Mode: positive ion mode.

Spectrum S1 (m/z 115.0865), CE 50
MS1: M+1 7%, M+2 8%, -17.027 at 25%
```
	48.9924;2
	70.0650;100 (C4H8N+)
	97.0762;3
	115.0868;10 (C5H11N2O+ (precursor))
```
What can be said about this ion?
Ion formula C5H11N2O+; adduct and structure open. Likely class: Carboxylic acids and derivatives. Eluted at 1006 s.
Chance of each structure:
  Ornithine, NCCCC(N)C(=O)O as [M+H-H2O]+ 30%
  prolinamide, NC(=O)C1CCCN1 as [M+H]+ 6%
  3-aminopiperidin-2-one, NC1CCCNC1=O as [M+H]+ 3%
  not listed 61%

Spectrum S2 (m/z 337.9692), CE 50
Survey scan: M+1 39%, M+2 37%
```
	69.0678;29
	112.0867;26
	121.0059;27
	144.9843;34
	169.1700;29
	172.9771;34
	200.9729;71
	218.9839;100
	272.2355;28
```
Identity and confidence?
Likely inorganic or metal-containing ion. A better scan would help confirm this. Eluted at 1007 s.

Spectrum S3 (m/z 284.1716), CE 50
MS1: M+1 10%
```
	61.8852;2
	83.0603;9 (C4H7N2+)
	84.0806;10 (C5H10N+)
	93.0449;7 (C5H5N2+)
	110.0712;100 (C5H8N3+)
	129.1024;4
	147.1128;3
	156.0770;9 (C6H10N3O2+)
	161.8899;2
	266.1602;3
```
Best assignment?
[M+H]+ of C12H21N5O3; a weak lead is Histidinyl-Lysine, NCCCCC(NC(=O)C(N)Cc1c[nH]cn1)C(=O)O or something close to it. Likely class: Carboxylic acids and derivatives. Eluted at 1005 s.
Chance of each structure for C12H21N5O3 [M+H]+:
  Histidinyl-Lysine, NCCCCC(NC(=O)C(N)Cc1c[nH]cn1)C(=O)O 33%
  lysylhistidine, NCCCCC(N)C(=O)NC(Cc1cnc[nH]1)C(=O)O 14%
  not listed 53%

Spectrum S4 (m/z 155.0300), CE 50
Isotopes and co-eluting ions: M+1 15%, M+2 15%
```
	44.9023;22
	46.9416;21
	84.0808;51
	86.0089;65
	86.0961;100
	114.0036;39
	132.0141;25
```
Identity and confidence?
No confident formula. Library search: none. Eluted at 1006 s.

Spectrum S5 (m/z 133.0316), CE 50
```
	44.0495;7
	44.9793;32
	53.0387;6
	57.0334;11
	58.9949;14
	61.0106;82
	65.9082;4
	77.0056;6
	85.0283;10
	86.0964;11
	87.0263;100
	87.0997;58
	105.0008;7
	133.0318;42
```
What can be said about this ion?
Precursor loses CH2O2 to 87.0263. By mass alone: 85.0283 C4H5O2+, 57.0334 C3H5O+, 53.0387 C4H5+. No confident formula. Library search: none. The spectrum may be mixed. Eluted at 1006 s.

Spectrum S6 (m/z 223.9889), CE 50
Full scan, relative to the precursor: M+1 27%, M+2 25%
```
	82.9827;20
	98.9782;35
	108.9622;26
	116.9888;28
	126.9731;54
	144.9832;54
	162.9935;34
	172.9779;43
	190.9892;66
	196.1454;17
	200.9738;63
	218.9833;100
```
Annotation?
Likely inorganic or metal-containing ion. Eluted at 1006 s.

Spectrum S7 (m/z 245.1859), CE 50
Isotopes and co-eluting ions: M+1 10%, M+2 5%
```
	69.0698;7 (C5H9+)
	70.0653;13 (C4H8N+)
	86.0963;100 (C5H12N+)
	120.0803;6 (C8H10N+)
	177.2094;3
	189.8854;3
```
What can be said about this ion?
[M+H]+ of C12H24N2O3; a weak lead is H-Leu-Ile-OH, CCC(C)C(NC(=O)C(N)CC(C)C)C(=O)O or something close to it. Likely class: Carboxylic acids and derivatives. Eluted at 1005 s.

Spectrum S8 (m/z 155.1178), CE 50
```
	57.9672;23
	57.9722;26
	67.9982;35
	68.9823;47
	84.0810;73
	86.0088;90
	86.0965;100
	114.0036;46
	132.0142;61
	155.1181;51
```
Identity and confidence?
Ion formula C8H15N2O+; adduct and structure open. Much of the strong signal is not assigned to this ion. The spectrum may be mixed. Eluted at 1006 s.

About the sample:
Organism: Escherichia coli
Acquired on: Thermo Orbitrap Exploris 240
Sample metadata: strain: clinical isolate; time: 0 h; treatment: untreated growth control; material: culture supernatant
Data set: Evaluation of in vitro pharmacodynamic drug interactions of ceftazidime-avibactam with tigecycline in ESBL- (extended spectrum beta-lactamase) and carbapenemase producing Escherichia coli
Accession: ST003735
